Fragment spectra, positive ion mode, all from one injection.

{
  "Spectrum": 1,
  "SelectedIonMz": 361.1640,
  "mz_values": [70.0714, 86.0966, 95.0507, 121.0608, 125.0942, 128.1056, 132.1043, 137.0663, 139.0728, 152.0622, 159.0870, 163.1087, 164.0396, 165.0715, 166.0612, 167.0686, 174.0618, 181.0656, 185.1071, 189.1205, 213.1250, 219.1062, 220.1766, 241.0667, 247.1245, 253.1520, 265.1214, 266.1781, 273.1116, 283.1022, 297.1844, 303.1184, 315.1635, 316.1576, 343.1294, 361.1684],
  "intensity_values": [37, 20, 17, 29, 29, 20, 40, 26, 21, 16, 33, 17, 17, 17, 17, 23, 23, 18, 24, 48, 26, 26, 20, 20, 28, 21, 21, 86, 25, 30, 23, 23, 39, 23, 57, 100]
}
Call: Low-mass fragments fit 165.0715 C13H9+, 86.0966 C5H12N+. Often a marker: 86.0966 (leucine or isoleucine immonium); isomers are possible. tR 14.8 min.

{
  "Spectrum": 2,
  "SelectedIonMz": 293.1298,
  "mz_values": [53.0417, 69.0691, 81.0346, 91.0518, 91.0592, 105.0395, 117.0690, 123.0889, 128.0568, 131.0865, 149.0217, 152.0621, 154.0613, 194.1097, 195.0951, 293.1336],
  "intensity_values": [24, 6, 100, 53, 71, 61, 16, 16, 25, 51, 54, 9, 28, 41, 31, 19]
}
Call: Low-mass fragments fit 131.0865 C10H11+, 81.0346 C5H5O+, 69.0691 C5H9+. tR 14.8 min.

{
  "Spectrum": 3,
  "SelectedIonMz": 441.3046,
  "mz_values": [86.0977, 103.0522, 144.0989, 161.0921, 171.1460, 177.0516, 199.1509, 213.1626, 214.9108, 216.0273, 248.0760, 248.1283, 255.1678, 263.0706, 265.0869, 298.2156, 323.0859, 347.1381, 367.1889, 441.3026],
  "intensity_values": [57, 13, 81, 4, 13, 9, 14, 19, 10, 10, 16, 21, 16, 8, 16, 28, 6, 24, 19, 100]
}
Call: Low-mass fragments fit 161.0921 C6H13N2O3+, 86.0977 C5H12N+. Often a marker: 86.0977 (leucine or isoleucine immonium); isomers are possible. tR 14.7 min.

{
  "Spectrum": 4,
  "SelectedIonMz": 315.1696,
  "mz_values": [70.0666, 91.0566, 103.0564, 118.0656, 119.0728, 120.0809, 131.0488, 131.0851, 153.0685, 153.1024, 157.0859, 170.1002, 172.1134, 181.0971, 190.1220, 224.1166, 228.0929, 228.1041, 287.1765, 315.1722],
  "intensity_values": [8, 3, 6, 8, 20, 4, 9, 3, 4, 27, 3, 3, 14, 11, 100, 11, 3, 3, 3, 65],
  "assignment": ["", "", "", "C8H8N+", "C8H9N+•", "", "C9H7O+", "", "", "C8H13N2O+", "", "", "C12H14N+", "C9H13N2O2+", "C12H16NO+", "C11H16N2O3+•", "", "", "", "C18H23N2O3+ (precursor)"]
}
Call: Likely formula C18H22N2O3 ([M+H]+, ion C18H23N2O3+). Confidence 0.80. tR 14.7 min.

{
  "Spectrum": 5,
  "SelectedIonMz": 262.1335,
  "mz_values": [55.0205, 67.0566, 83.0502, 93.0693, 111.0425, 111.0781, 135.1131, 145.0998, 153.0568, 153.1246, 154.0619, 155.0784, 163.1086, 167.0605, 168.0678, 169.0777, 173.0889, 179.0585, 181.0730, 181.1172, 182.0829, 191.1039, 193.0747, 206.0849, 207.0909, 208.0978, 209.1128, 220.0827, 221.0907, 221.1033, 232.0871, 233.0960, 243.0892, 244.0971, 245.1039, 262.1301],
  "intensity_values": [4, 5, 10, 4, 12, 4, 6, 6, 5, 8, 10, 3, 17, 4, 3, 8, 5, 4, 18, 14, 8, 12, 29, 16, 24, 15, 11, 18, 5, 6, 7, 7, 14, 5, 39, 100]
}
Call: Low-mass fragments fit 83.0502 C5H7O+. tR 14.8 min.

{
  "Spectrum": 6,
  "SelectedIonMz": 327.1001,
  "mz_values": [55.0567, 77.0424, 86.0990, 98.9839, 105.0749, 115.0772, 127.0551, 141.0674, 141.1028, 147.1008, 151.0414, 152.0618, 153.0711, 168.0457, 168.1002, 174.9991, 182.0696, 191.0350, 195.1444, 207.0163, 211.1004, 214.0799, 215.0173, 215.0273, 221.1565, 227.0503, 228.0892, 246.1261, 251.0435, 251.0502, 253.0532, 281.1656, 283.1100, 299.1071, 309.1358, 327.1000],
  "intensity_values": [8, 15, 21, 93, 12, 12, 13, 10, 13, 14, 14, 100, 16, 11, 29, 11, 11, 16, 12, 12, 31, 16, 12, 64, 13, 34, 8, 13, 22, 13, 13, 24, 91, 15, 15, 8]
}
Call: Mass differences fit CO to 299.1071, CO2 to 283.1100. Low-mass fragments fit 127.0551 C10H7+. tR 14.7 min.

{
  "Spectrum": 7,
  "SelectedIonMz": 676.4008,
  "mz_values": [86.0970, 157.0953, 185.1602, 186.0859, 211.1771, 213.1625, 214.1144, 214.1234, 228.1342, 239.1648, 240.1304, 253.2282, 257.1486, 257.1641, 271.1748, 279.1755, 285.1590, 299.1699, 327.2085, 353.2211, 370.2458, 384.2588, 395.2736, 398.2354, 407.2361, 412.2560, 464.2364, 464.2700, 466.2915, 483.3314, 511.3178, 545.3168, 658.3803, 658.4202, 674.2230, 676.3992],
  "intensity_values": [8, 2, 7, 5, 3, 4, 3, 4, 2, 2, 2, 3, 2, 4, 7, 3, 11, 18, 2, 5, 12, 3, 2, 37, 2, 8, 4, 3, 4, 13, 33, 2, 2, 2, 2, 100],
  "assignment": ["C5H12N+", "", "", "", "", "", "", "C14H16NO+", "C10H18N3O3+", "C14H23O3+", "C6H18N5O5+", "C15H29N2O+", "", "", "C7H23N6O5+", "C20H23O+", "", "", "C20H27N2O2+", "", "", "", "", "", "", "C19H34N5O5+", "", "C19H38N5O8+", "", "", "", "C32H41N4O4+", "", "", "", "C33H54N7O8+ (precursor)"]
}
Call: Likely formula C33H53N7O8 ([M+H]+, ion C33H54N7O8+). Confidence 0.81. tR 14.8 min.

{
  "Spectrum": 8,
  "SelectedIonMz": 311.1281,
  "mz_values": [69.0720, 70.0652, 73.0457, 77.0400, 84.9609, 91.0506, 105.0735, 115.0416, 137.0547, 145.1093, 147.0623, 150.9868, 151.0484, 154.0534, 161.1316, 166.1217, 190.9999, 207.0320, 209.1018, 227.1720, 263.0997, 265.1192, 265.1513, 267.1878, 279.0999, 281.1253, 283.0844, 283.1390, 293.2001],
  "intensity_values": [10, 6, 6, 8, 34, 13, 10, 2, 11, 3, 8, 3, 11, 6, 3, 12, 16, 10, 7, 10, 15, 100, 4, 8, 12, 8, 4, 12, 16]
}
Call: Ion formula probably C19H19O4+. tR 14.7 min.

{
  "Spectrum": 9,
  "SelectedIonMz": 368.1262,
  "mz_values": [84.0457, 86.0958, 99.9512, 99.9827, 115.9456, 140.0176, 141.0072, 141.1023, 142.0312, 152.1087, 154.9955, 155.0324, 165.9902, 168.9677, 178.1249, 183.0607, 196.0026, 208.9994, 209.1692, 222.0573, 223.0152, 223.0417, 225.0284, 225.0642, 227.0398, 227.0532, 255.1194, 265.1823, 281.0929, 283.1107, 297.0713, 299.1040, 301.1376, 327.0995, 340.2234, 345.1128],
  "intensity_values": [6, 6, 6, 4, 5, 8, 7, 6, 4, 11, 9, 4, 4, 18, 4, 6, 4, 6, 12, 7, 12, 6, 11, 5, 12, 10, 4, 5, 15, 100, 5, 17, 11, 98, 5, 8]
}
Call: Low-mass fragments fit 86.0958 C5H12N+, 84.0457 C4H6NO+. tR 14.7 min.

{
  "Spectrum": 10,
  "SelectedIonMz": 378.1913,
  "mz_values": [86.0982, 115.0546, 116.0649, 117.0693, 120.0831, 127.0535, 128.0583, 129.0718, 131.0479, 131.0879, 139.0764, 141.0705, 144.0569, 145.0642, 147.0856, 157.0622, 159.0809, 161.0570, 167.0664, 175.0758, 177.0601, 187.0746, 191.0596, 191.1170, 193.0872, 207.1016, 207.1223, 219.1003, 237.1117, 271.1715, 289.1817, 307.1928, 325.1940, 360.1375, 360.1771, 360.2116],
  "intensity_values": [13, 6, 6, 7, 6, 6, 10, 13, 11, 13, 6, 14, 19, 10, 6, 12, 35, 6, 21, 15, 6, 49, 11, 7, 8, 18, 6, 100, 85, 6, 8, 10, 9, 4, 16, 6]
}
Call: Low-mass fragments fit 141.0705 C11H9+, 115.0546 C9H7+. tR 14.8 min.

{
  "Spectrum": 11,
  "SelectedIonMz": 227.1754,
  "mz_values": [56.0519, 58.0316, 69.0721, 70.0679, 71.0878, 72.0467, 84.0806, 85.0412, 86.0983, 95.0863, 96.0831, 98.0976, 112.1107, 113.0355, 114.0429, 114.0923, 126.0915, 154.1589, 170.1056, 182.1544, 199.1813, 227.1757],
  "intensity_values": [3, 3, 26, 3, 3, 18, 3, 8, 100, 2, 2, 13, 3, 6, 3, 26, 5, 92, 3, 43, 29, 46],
  "assignment": ["", "", "", "", "", "", "", "", "", "", "", "C6H12N+", "", "C4H5N2O2+", "", "C6H12NO+", "C7H12NO+", "C10H20N+", "", "C11H20NO+", "C11H23N2O+", "C12H23N2O2+ (precursor)"]
}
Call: Ion formula C12H23N2O2+; adduct and structure open. Class: Carboxylic acids and derivatives. Confidence 1.00. tR 14.7 min.

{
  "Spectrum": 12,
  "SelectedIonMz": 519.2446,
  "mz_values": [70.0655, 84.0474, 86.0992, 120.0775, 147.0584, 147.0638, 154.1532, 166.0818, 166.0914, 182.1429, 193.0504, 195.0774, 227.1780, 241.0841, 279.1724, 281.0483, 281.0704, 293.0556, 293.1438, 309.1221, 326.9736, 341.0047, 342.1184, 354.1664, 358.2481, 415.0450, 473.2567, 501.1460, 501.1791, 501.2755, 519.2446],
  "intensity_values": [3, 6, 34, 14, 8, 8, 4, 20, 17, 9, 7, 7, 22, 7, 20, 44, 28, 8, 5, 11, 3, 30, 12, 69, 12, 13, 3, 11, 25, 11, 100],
  "assignment": ["", "", "", "C3H10N3O2+", "", "", "", "C4H12N3O4+", "", "", "", "C9H11N2O3+", "", "C10H13N2O5+", "C15H23N2O3+", "", "", "C13H11NO7+•", "", "", "", "", "C15H20NO8+", "C16H24N3O6+", "C21H32N3O2+", "", "", "", "", "", "C25H35N4O8+ (precursor)"]
}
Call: Ion formula probably C25H35N4O8+. Confidence 0.59. tR 14.7 min.
Possible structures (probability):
CCC(C)C(N)C(=O)NC(CCC(=O)O)C(=O)NC(CCC(=O)O)C(=O)NC(Cc1ccccc1)C(=O)O as [M+H-H2O]+ 6%
CC(C)CC(NC(=O)C(CCC(=O)O)NC(=O)C1CCC(=O)N1)C(=O)NC(Cc1ccccc1)C(=O)O as [M+H]+ (in silico) 3%
CCC(C)C(NC(=O)C(CCC(=O)O)NC(=O)C1CCC(=O)N1)C(=O)NC(Cc1ccccc1)C(=O)O as [M+H]+ (in silico) 3%
none of these 88%

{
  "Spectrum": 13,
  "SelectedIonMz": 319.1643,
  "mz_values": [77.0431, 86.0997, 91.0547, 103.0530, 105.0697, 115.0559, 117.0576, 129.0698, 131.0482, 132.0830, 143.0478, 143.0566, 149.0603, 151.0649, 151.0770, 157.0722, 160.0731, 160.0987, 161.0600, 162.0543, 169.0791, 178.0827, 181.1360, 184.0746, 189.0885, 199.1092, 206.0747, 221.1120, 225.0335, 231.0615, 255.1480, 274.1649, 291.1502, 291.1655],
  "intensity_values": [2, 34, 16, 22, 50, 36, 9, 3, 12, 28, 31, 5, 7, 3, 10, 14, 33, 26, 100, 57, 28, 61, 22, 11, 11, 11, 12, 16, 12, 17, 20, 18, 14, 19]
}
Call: Mass differences fit CH2O2 + H2O to 255.1480. Low-mass fragments fit 105.0697 C8H9+, 91.0547 C7H7+. Often a marker: 91.0547 (benzyl or tropylium); isomers are possible. tR 14.8 min.

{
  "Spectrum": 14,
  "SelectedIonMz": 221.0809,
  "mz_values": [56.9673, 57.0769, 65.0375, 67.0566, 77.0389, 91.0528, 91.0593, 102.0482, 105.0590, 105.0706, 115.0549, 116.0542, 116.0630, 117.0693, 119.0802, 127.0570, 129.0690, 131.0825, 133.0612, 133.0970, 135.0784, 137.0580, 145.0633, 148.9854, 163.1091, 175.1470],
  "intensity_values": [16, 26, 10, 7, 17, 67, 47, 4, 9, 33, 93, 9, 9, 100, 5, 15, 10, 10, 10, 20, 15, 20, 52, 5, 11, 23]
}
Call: Ion formula C12H13O4+; adduct and structure open. tR 14.8 min.

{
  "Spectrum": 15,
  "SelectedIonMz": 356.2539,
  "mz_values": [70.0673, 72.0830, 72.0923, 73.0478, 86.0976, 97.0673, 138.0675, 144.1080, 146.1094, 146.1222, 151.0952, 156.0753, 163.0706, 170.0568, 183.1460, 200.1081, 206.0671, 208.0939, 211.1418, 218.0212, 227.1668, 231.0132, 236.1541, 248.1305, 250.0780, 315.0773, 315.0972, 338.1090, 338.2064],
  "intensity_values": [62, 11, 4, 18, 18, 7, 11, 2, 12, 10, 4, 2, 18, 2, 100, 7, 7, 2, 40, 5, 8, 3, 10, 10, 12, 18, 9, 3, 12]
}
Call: Ion formula probably C18H34N3O4+. Much of the strong signal is not assigned to this ion. tR 14.7 min.

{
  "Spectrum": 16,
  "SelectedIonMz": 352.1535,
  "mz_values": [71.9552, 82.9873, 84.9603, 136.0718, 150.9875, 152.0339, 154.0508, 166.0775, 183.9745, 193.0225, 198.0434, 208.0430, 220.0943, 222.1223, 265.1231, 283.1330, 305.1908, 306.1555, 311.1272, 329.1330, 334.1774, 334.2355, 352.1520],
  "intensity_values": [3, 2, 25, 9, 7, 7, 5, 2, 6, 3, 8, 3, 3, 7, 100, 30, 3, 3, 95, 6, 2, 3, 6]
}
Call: Low-mass fragments fit 154.0508 C7H8NO3+. Candidate ion formulas, none certain: C13H26N3O6S+, score 0.10. tR 14.7 min.

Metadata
Source given for the study: vinegar
MS platform: Agilent 5977B,  TripleTOF5600
Material: commercial vinegar
Data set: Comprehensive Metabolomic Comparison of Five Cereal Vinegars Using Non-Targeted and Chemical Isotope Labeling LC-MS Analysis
